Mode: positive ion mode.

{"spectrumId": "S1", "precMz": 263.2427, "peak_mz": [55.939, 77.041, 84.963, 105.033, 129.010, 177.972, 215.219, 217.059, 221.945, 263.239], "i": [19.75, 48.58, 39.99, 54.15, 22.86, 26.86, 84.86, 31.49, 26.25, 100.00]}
No confident formula. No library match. RT 1253 s.

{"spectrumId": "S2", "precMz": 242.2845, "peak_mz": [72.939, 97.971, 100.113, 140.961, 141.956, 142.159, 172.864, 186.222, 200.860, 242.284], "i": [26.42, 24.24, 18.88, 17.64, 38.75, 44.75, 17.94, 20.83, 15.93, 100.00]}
Losses from the precursor: C4H8 to 186.222. Assigned ions: 186.222 C12H28N+, 142.159 C9H20N+, 100.113 C6H14N+. Composition C16H36N+; not identified further. Some main peaks are unassigned, so the spectrum may be mixed. RT 1261 s.

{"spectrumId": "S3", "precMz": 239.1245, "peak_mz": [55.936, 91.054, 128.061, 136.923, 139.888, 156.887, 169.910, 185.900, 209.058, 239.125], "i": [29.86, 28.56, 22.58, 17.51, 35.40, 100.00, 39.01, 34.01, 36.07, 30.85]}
Composition C11H20NaO4+; not identified further. Another ion of the same compound would help confirm this. Some main peaks are unassigned, so the spectrum may be mixed. RT 1259 s.

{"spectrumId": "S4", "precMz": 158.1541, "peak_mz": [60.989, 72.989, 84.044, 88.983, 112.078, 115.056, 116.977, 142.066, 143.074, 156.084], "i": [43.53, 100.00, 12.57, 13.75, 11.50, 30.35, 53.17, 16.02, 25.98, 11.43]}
Ion formula probably C9H20NO+. This scan alone may not settle the call. Some main peaks are unassigned, so the spectrum may be mixed. RT 1261 s.

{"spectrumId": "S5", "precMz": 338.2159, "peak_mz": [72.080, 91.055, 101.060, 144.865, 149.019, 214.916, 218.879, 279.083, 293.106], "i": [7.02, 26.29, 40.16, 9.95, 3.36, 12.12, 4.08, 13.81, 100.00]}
Low-mass fragments fit 91.055 C7H7+, 72.080 C4H10N+. Commonly read as 91.055 (benzyl or tropylium), though other structures fit. No confident formula. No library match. RT 1266 s.

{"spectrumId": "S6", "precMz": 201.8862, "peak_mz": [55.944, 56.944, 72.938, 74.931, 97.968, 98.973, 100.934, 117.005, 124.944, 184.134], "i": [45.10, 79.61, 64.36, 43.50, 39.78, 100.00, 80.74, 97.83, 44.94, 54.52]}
No confident formula. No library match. RT 1266 s.

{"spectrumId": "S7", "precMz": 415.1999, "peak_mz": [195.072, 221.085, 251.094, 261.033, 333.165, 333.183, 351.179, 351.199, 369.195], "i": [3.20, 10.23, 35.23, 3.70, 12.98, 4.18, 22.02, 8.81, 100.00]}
Losses from the precursor: CH2O2 to 369.195. Ranked ion formulas (unconfirmed): C18H31N4O5S+, score 0.10. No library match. RT 1217 s.

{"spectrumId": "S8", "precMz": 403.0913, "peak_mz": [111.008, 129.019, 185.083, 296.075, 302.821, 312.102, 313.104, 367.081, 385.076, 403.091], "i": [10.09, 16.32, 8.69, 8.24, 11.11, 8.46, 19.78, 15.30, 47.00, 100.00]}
Low-mass fragments fit 129.019 C5H5O4+, 111.008 C5H3O3+. No confident formula. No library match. RT 1239 s.

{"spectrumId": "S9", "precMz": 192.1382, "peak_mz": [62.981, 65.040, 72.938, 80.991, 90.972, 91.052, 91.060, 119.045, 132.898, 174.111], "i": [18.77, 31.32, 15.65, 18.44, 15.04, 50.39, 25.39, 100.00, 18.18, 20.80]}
Composition C12H18NO+; not identified further. Some main peaks are unassigned, so the spectrum may be mixed. RT 1207 s.

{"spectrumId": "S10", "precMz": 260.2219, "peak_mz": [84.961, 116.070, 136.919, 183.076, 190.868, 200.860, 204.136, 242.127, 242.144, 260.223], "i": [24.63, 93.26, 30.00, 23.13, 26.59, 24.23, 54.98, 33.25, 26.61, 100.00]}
Ion formula probably C14H30NO3+. Some main peaks are unassigned, so the spectrum may be mixed. RT 1268 s.

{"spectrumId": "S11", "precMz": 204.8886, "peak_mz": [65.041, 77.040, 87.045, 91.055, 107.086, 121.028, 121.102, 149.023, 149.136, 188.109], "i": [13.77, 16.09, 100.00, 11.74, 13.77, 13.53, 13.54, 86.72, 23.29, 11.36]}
No confident formula. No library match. RT 1255 s.

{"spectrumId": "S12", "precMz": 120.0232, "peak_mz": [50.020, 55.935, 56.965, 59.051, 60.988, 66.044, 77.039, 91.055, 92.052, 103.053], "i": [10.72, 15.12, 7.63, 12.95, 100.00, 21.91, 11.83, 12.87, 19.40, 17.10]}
No confident formula. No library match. RT 1220 s.

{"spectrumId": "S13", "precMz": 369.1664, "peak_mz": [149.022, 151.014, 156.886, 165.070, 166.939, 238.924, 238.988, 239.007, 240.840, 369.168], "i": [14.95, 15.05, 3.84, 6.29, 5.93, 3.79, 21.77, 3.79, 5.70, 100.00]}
No confident formula. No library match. RT 1254 s.

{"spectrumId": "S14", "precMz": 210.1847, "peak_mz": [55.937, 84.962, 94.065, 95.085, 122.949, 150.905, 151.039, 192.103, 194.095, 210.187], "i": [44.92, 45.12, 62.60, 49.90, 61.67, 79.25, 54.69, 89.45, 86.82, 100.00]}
Ion formula probably C13H24NO+. The call may need more than this one scan. Some main peaks are unassigned, so the spectrum may be mixed. RT 1220 s.

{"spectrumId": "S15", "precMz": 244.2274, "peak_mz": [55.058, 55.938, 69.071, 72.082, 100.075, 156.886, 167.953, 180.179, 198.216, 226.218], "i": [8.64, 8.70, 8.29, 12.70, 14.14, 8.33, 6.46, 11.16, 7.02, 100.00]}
Losses from the precursor: H2O to 226.218. Fragment formulas: 226.218 C14H28NO+, 100.075 C5H10NO+, 72.082 C4H10N+. Likely formula C14H29NO2 ([M+H]+, ion C14H30NO2+). Confidence 0.88. RT 1259 s.

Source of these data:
Source given for the study: vinegar
Instrument: Agilent 5977B,  TripleTOF5600
This injection: material: commercial vinegar
Dataset: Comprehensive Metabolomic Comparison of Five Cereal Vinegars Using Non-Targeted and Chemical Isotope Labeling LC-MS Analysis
